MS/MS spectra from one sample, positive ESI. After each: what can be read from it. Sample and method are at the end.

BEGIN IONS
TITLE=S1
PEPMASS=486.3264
89.0602 16 C4H9O2+
107.0856 8 C8H11+
133.0851 20
133.1052 9
137.0065 9
143.1056 100 C8H15O2+
148.1183 8
196.0955 8 C10H14NO3+
199.1230 9
235.1467 9 C18H19+
267.2094 12 C20H27+
269.1801 11
275.1751 9
336.1270 9
353.1905 9
416.1816 8
428.3054 9
433.1942 23
441.3014 9
467.2742 9
469.2242 8
469.2570 10
469.3048 36
470.3061 9
480.0079 8
480.8084 8
484.2245 9
486.3200 28
END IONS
Likely formula C22H44O10 ([M+NH4]+, ion C22H48NO10+). A better scan would help confirm this. RT = 4.3 min.
Possible structures for C22H44O10 [M+NH4]+ (probability): CCCCCC(=O)OCCOCCOCCOCCOCCOCCOCCOCCO (37%) | other (63%)

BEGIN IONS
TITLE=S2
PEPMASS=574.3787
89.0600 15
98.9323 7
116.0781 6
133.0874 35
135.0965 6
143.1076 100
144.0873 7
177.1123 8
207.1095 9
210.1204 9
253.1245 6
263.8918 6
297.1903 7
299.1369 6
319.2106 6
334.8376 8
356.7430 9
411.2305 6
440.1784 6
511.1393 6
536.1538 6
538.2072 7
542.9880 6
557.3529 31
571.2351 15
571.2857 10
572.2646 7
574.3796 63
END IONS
Tentative composition C26H56NO12+. RT = 4.4 min

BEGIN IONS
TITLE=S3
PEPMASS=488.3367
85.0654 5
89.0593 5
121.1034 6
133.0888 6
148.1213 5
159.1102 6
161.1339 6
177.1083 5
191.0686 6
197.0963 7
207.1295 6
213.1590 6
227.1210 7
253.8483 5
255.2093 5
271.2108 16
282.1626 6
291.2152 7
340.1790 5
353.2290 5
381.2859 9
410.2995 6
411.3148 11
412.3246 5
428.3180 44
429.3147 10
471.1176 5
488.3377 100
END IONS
Tentative composition C29H46NO5+. A better scan would help confirm this. RT = 4.5 min

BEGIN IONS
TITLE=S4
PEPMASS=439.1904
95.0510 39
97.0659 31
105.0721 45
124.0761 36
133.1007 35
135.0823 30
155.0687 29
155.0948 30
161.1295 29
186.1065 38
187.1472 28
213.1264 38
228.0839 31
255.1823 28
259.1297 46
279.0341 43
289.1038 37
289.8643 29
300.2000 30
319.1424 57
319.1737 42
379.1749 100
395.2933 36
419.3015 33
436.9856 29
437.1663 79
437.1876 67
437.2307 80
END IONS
Fragments with one fitting formula: 124.0761 C7H10NO+. No confident formula. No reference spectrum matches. RT = 4.6 min

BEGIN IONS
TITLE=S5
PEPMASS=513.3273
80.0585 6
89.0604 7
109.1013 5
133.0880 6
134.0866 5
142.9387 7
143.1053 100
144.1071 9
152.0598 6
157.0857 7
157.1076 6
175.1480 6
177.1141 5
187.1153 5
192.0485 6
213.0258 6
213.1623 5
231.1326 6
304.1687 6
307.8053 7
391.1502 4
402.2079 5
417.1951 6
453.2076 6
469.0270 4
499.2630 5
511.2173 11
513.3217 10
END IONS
Ion formula C24H49O11+; adduct and structure open. A better scan would help confirm this. RT = 4.3 min

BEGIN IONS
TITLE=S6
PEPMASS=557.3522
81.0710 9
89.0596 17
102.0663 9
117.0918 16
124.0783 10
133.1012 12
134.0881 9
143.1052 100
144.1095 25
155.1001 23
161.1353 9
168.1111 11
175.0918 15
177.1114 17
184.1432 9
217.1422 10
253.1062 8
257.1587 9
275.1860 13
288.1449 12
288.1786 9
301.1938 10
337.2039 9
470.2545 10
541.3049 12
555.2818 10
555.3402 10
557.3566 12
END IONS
Ion formula C26H53O12+; adduct and structure open. A better scan would help confirm this. RT = 4.4 min

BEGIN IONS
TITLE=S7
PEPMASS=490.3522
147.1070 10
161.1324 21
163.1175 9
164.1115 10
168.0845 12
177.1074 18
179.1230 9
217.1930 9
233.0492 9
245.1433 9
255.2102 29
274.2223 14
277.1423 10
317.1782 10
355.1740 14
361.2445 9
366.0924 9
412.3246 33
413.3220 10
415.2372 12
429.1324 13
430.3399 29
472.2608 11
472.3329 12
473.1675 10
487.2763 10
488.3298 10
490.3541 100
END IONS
Tentative composition C29H48NO5+. RT = 4.3 min

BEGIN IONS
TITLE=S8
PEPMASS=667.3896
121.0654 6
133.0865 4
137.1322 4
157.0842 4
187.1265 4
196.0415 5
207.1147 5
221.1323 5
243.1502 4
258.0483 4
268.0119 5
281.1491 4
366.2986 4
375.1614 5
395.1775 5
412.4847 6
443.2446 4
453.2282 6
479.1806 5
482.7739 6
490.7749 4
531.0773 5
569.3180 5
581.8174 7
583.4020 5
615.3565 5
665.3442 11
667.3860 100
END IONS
Tentative composition C30H60NaO14+. This ion alone may not settle the call. RT = 4.4 min

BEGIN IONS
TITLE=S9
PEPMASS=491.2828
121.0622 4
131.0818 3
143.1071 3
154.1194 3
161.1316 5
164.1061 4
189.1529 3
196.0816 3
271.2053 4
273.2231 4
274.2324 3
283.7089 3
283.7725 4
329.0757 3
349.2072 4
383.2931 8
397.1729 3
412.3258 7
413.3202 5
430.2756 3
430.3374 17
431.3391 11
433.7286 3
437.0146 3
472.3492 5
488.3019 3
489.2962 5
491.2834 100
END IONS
Tentative composition C22H44NaO10+. This ion alone may not settle the call. RT = 4.3 min

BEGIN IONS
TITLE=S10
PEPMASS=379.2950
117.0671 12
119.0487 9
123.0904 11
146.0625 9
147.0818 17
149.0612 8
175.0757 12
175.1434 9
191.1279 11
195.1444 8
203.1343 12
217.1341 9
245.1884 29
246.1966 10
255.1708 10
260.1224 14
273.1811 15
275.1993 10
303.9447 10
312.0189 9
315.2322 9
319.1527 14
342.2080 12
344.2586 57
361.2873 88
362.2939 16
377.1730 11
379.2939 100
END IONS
Tentative composition C22H39N2O3+. RT = 4.5 min

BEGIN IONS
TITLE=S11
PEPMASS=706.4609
129.0710 8
133.0849 42
143.1063 100 C8H15O2+
151.0997 10
177.1118 19
222.0309 10
269.0200 8
271.1738 11
278.1171 9 C18H16NO2+
307.1563 8
317.2060 16
339.7272 10
347.1635 8 C23H23O3+
377.2860 10
395.3066 9
399.0826 8
423.3863 15
509.2796 10
564.5385 11
642.6125 10
644.0093 15
689.4337 14 C32H65O15+
699.7228 8
703.3489 9
704.2776 9
704.4097 12
704.9181 10
706.4520 97 precursor
END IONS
Tentative composition C32H68NO15+. A better scan would help confirm this. RT = 4.5 min

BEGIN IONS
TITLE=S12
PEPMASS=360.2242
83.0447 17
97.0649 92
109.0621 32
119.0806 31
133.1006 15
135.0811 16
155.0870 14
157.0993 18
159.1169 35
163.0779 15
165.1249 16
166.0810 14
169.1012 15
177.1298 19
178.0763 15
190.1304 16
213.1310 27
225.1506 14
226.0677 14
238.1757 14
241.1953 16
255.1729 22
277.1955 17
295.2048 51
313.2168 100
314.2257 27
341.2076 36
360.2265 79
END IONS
Fragments with one fitting formula: 159.1169 C12H15+, 135.0811 C9H11O+, 119.0806 C4H11N2O2+, 97.0649 C6H9O+. No confident formula. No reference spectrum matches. RT = 4.3 min

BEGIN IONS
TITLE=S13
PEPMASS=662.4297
89.0613 10
103.0392 7 C4H7O3+
116.0597 6
127.1143 6
133.0887 12
143.0856 15 C11H11+
143.1065 100 C8H15O2+
144.1133 15
177.0887 6
177.1115 10
178.1138 7
265.1765 8
276.1570 11
295.1705 8 C20H23O2+
353.2539 8 C17H37O7+
429.7488 7
448.2442 7
521.7314 10
521.8635 9
547.3400 7
602.1317 7
619.1226 7
622.8295 7
645.4188 15
659.1921 7
659.2515 8
660.8587 11
662.4360 43 precursor
END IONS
Tentative composition C30H64NO14+. RT = 4.4 min

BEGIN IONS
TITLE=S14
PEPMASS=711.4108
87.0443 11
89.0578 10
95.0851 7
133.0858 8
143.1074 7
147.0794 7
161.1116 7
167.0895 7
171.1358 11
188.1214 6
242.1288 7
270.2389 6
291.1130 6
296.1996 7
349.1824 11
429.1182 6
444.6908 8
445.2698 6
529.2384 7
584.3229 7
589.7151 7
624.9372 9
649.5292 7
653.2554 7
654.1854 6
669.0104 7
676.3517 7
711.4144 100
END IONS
Tentative composition C32H64NaO15+. This ion alone may not settle the call. RT = 4.5 min

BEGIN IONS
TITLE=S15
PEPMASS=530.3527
89.0600 14 C4H9O2+
99.0822 6
102.0681 5
103.0674 5
109.0604 6
133.0881 13
143.0679 5
143.1068 100 C8H15O2+
146.0905 6
155.0943 5
161.1178 5 C8H17O3+
168.1046 9
177.1118 17
187.1297 9
207.1059 5
321.2261 5 C16H33O6+
393.2132 5
407.1613 6
434.1909 6
451.2494 7
487.2318 6
494.3041 6
503.2991 5
513.3212 20
514.3195 9 C23H48NO11+
528.1693 5
528.2924 12
530.3539 40 precursor
END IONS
Likely formula C24H48O11 ([M+NH4]+, ion C24H52NO11+). Class: Fatty Acyls. A better scan would help confirm this. RT = 4.3 min.
Possible structures for C24H48O11 [M+NH4]+ (probability): CCCCCC(=O)OCCOCCOCCOCCOCCOCCOCCOCCOCCO (39%) | CCC(C)CC(=O)OCCOCCOCCOCCOCCOCCOCCOCCOCCO (in silico) (6%) | other (55%)

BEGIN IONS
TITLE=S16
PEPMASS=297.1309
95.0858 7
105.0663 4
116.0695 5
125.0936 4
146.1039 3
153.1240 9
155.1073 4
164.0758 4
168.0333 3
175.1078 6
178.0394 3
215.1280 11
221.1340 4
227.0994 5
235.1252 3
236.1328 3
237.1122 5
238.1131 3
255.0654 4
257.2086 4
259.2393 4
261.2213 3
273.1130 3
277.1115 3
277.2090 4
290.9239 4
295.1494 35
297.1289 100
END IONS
Ion formula C13H22NaO6+; adduct and structure open. A better scan would help confirm this. RT = 4.3 min

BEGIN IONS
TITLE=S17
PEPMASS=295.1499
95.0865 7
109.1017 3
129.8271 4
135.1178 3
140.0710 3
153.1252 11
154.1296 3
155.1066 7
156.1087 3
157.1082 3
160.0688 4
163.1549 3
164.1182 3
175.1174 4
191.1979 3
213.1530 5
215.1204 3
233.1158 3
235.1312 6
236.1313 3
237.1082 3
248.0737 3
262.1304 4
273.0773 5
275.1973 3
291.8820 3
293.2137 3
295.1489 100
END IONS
Tentative composition C14H24NaO5+. A better scan would help confirm this. RT = 4.4 min

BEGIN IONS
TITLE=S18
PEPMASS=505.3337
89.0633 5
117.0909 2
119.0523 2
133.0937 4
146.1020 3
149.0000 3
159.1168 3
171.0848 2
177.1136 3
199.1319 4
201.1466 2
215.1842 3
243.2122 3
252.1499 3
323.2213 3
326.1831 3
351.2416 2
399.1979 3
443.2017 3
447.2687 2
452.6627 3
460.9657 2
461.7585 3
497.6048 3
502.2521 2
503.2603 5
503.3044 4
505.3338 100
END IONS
Tentative composition C24H50NaO9+. This ion alone may not settle the call. RT = 4.4 min

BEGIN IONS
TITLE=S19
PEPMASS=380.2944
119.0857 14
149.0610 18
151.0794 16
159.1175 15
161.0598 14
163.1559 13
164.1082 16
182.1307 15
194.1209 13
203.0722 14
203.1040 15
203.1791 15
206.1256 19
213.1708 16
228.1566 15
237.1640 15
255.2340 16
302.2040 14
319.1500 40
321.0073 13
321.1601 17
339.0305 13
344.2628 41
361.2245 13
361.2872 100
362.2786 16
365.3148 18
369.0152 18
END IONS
Fragments with one fitting formula: 163.1559 C6H19N4O+, 119.0857 C9H11+. No confident formula. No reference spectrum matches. RT = 4.5 min

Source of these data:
Organism: Homo sapiens
MS platform: maXis impact HD
Run details: extract: 90% ethanol-water; method: reverse-phase C18 LC-MS, maXis Impact HD qTOF; material: stool (fecal swab)
Study: American Gut Phase 1 - Metabolomics
